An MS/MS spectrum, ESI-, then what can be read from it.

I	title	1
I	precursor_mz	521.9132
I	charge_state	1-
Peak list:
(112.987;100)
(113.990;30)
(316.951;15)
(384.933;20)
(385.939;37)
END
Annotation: Reads as inorganic or metal-containing ion. Confidence 0.80. It comes off at 11.9 min. CE 53.

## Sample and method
Organism or sample type: Rattus norvegicus
Mass spectrometer: Thermo Q Exactive Orbitrap
Sample: health: control (group housed); treatment: fluoxetine; time: 3 weeks treatment; material: serum; dose: 15 mg/kg/day; group: Control
Project: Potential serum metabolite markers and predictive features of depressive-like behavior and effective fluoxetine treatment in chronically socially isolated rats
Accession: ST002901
